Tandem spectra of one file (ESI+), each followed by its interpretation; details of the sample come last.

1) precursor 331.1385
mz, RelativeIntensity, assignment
83.049, 141, C5H7O+
89.059, 85, C4H9O2+
101.059, 729, C5H9O2+
111.044, 348, C6H7O2+
129.054, 1000, C6H9O3+
147.065, 252, C6H11O4+
185.081, 67, C9H13O4+
203.091, 61, C9H15O5+
Tentative composition C15H23O8+. (p = 0.59). Retention time: 7.0 min.

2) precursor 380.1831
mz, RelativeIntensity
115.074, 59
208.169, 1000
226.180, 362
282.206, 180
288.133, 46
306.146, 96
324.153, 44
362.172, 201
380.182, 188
Losses from the precursor: H2O to 362.172, H3PO4 to 282.206. Ranked ion formulas (unconfirmed): C16H31NO7P+, score 0.62; C21H27NNaO4+, score 0.18. Top candidate: [M+H]+ of C16H30NO7P. If C16H31NO7P+: assigned ions: 362.172 C16H29NO6P+, 306.146 C13H25NO5P+, 282.206 C16H28NO3+, 226.180 C13H24NO2+, 208.169 C13H22NO+. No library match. Retention time: 10.5 min.

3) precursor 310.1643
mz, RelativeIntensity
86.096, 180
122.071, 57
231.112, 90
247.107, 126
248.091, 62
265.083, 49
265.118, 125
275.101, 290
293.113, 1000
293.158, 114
Small ions: 122.071 C6H8N3+, 86.096 C5H12N+. Commonly read as 86.096 (leucine or isoleucine immonium), though other structures fit. No confident formula. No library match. Retention time: 1.2 min.

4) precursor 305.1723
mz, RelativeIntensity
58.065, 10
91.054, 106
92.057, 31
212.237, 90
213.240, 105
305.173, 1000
Small ions: 91.054 C7H7+, 58.065 C3H8N+. Commonly read as 91.054 (benzyl or tropylium), though other structures fit. No confident formula. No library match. Retention time: 15.5 min.

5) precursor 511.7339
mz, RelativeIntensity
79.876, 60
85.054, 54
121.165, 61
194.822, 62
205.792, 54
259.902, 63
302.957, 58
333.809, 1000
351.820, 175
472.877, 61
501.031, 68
Likely inorganic or metal-containing ion. (p = 0.65). Retention time: 1.0 min.

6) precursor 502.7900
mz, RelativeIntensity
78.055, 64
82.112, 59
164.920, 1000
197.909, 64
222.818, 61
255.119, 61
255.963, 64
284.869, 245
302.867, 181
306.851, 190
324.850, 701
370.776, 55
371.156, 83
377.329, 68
Likely inorganic or metal-containing ion. (p = 0.80). Retention time: 1.0 min.

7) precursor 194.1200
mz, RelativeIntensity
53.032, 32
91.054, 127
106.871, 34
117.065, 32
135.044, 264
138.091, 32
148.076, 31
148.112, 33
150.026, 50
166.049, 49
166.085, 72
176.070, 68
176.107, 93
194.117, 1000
No confident formula. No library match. Retention time: 1.9 min.

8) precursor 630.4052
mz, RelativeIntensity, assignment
58.976, 52, 
59.049, 356, C3H7O+
103.074, 132, C5H11O2+
131.070, 1000, C6H11O3+
144.901, 55, 
151.973, 53, 
156.005, 68, 
220.076, 62, C15H10NO+
220.198, 56, 
232.862, 59, 
311.184, 55, 
415.455, 53, 
507.500, 56, 
621.756, 58, 
C29H60NO13+; most likely C29H56O13 as [M+NH4]+. No structure assigned. (p = 0.81). Retention time: 14.9 min.

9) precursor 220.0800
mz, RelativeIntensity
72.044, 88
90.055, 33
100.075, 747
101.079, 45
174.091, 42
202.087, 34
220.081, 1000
Small ions: 100.075 C5H10NO+, 72.044 C3H6NO+. No confident formula. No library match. Retention time: 1.4 min.

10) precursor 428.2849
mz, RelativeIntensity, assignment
85.064, 200, C5H9O+
87.044, 678, C4H7O2+
89.059, 1000, C4H9O2+
107.070, 60, C4H11O3+
111.949, 41, 
120.974, 42, 
129.090, 245, C7H13O2+
133.086, 538, C6H13O3+
177.110, 70, 
[M+NH4]+ of C19H38O9; best candidate, uncertain: C=CCOCCOCCOCCOCCOCCOCCOCCOCCO. Class: Organooxygen compounds. (p = 0.60). Retention time: 8.1 min.
Possible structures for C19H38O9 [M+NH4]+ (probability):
  C=CCOCCOCCOCCOCCOCCOCCOCCOCCO 0.60
  C=C(C)OCCOCCOCCOCCOCCOCCOCCOCCO 0.05
  none of these 0.35

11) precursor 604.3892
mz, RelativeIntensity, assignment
73.064, 51, C4H9O+
85.064, 188, C5H9O+
87.044, 604, C4H7O2+
89.059, 1000, C4H9O2+
117.090, 54, C6H13O2+
129.091, 193, C7H13O2+
133.086, 555, C6H13O3+
173.116, 123, C9H17O3+
177.111, 73, C8H17O4+
[M+NH4]+ of C27H54O13; best candidate, uncertain: C=CCOCCOCCOCCOCCOCCOCCOCCOCCOCCOCCOCCOCCO. Class: Organooxygen compounds. (p = 0.56). Retention time: 9.5 min.
Possible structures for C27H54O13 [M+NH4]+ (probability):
  C=CCOCCOCCOCCOCCOCCOCCOCCOCCOCCOCCOCCOCCO 0.56
  none of these 0.44

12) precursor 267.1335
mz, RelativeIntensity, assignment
120.081, 79, C8H10N+
123.045, 27, 
123.079, 51, C8H11O+
151.098, 39, 
193.098, 37, 
205.096, 40, C11H13N2O2+ (C2H6O2 lost)
207.972, 46, 
231.113, 57, C13H15N2O2+ (2 H2O lost)
241.735, 26, 
249.050, 36, 
249.087, 130, 
249.123, 314, C13H17N2O3+ (H2O lost)
264.914, 39, 
267.133, 1000, C13H19N2O4+ precursor
C13H19N2O4+; most likely C13H18N2O4 as [M+H]+. No structure assigned. (p = 0.81). Retention time: 1.1 min.
Possible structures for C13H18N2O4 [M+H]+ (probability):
  O=C1COCCN1c1ccc(NCC(O)CO)cc1 0.14
  none of these 0.86

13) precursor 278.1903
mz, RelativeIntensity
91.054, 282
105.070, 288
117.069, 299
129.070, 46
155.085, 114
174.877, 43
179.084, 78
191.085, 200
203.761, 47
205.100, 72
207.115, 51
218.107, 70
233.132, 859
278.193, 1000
Losses from the precursor: C2H7N to 233.132. Ranked ion formulas (unconfirmed): C20H24N+, score 0.89. Top candidate: [M+H]+ of C20H23N. If C20H24N+: peaks explained: 233.132 C18H17+, 205.100 C16H13+, 191.085 C15H11+, 155.085 C12H11+, 129.070 C10H9+, 117.069 C9H9+, 105.070 C8H9+, 91.054 C7H7+. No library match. Retention time: 11.0 min.

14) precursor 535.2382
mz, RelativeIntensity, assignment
69.033, 1000, C4H5O+
87.044, 241, C4H7O2+
105.054, 89, C4H9O3+
155.070, 224, C8H11O3+
173.081, 64, C8H13O4+
191.090, 54, 
[M+H]+ of C24H38O13; best candidate, uncertain: CC(O)CC(=O)OC(C)CC(=O)OC(C)CC(=O)OC(C)CC(=O)OC(C)CC(=O)OC(C)CC(=O)O. (p = 0.54). Retention time: 13.2 min.
Possible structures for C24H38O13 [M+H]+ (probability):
  CC(O)CC(=O)OC(C)CC(=O)OC(C)CC(=O)OC(C)CC(=O)OC(C)CC(=O)OC(C)CC(=O)O 0.54
  none of these 0.46

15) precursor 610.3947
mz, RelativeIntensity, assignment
140.107, 1000, C8H14NO+
524.268, 163, 
567.272, 195, 
592.384, 136, C33H54NO8+ (H2O lost)
610.394, 121, C33H56NO9+ precursor
Tentative composition C33H56NO9+. (p = 0.58). Retention time: 7.0 min.

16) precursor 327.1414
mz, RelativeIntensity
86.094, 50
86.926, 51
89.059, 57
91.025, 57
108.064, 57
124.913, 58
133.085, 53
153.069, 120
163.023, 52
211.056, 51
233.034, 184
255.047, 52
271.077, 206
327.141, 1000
Tentative composition C14H24NaO7+. The call may need more than this one scan. Retention time: 13.7 min.

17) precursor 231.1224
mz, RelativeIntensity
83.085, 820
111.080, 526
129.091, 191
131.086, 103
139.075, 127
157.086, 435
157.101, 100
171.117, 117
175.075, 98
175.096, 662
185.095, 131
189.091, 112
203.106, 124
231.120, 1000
Ranked ion formulas (unconfirmed): C11H19O5+, score 0.65. Top candidate: [M+H]+ of C11H18O5. If C11H19O5+: fragments: 175.096 C8H15O4+, 157.086 C8H13O3+, 139.075 C8H11O2+, 131.086 C10H11+, 129.091 C7H13O2+, 111.080 C7H11O+, 83.085 C6H11+. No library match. Retention time: 5.9 min.

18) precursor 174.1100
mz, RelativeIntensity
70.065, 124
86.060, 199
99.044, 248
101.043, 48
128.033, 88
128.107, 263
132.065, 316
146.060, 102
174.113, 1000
No confident formula. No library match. Retention time: 0.9 min.

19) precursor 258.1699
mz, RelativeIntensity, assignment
58.065, 164, C3H8N+
123.117, 264, C9H15+
164.135, 53, 
192.770, 49, 
210.865, 55, 
240.085, 56, 
240.159, 107, C13H22NO3+ (H2O lost)
258.169, 1000, C13H24NO4+ precursor
C13H24NO4+; most likely C13H23NO4 as [M+H]+. No structure assigned. (p = 0.89). Retention time: 1.7 min.
Possible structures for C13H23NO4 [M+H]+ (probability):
  4-oxo-4-(2,2,6,6-tetramethylpiperidin-4-yl)oxybutanoic acid, CC1(C)CC(OC(=O)CCC(=O)O)CC(C)(C)N1 0.48
  CC1(C)CC(OC(=O)CCC=O)CC(C)(C)N1O 0.05
  COC(=O)CC(=O)OC1CC(C)(C)NC(C)(C)C1 0.05
  CN1C(C)(C)CCC(OC(=O)CC(=O)O)C1(C)C 0.03
  none of these 0.39

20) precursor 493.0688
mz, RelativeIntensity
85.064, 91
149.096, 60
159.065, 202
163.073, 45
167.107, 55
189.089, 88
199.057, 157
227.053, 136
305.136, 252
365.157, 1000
Small ions: 159.065 C7H11O4+, 149.096 C10H13O+, 85.064 C5H9O+. No confident formula. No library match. Retention time: 16.3 min.

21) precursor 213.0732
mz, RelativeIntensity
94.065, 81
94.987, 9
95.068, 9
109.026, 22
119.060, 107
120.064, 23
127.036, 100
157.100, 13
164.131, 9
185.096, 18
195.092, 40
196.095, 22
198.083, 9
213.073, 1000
Small ions: 119.060 C7H7N2+, 94.065 C6H8N+. No confident formula. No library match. Retention time: 4.0 min.

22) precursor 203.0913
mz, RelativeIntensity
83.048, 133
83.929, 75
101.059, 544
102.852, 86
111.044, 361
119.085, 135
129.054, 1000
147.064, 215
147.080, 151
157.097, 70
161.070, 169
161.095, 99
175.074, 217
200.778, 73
Small ions: 129.054 C6H9O3+, 111.044 C6H7O2+, 101.059 C5H9O2+. Ranked ion formulas (unconfirmed): C9H15O5+, score 0.41. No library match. Retention time: 2.3 min.

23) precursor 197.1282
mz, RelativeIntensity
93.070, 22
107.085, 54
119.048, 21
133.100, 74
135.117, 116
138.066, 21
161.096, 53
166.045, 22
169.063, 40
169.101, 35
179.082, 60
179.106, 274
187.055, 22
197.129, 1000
Tentative composition C10H17N2O2+. Another ion of the same compound would help confirm this. Retention time: 1.0 min.

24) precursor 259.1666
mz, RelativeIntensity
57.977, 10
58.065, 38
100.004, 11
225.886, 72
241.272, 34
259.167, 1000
The ion is C15H24NaO2+. Another ion of the same compound would help confirm this. Retention time: 15.8 min.

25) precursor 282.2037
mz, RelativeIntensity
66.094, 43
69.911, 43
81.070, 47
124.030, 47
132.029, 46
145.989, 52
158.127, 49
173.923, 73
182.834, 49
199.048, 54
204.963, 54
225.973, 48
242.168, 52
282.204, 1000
The ion is C14H29NNaO3+. Another ion of the same compound would help confirm this. Retention time: 13.4 min.

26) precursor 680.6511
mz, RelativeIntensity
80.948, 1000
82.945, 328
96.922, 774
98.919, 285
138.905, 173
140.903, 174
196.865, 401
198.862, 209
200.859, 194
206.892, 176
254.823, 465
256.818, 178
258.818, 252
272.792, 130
Likely inorganic or metal-containing ion. (p = 0.65). Retention time: 0.8 min.

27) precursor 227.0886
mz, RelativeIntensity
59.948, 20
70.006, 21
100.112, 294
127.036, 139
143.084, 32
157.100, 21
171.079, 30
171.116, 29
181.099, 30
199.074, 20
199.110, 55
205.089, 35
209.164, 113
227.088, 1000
No confident formula. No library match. Retention time: 5.8 min.

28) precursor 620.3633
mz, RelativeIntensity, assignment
97.101, 182, C7H13+
125.096, 330, C8H13O+
153.090, 151, C9H13O2+
171.101, 183, C9H15O3+
189.112, 559, C9H17O4+
227.128, 1000, C12H19O4+
232.151, 58, 
245.138, 140, C12H21O5+
290.710, 82, 
379.209, 106, 
397.224, 302, 
415.233, 184, C21H35O8+
489.380, 59, 
507.234, 65, 
Tentative composition C30H54NO12+. Retention time: 16.9 min.

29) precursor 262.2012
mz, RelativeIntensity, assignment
70.981, 18, 
88.076, 25, C4H10NO+
106.086, 24, C4H12NO2+
109.911, 14, 
120.984, 13, 
128.955, 14, 
186.124, 13, 
194.101, 13, 
234.040, 17, 
234.113, 22, 
244.095, 18, 
244.190, 233, C13H26NO3+ (H2O lost)
244.765, 13, 
262.201, 1000, C13H28NO4+ precursor
C13H28NO4+; most likely C13H27NO4 as [M+H]+. No structure assigned. (p = 0.88). Retention time: 3.5 min.
Possible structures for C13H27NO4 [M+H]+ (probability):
  2-heptyl-2-(hydroxymethyl)piperidine-3,4,5-triol, CCCCCCCC1(CO)NCC(O)C(O)C1O 0.14
  CCCCC(O)CCCC(=O)N(CCO)CCO (in silico) 0.10
  CCCCCCCC(O)C1NC(CO)C(O)C1O 0.08
  none of these 0.68

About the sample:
Source given for the study: environmental samples
MS platform: Q Exactive
Preparation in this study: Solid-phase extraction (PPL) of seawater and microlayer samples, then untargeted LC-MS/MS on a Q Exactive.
This injection: setting: seaspray mesocosm; extract: solid-phase extraction (PPL); material: sea surface microlayer
Study: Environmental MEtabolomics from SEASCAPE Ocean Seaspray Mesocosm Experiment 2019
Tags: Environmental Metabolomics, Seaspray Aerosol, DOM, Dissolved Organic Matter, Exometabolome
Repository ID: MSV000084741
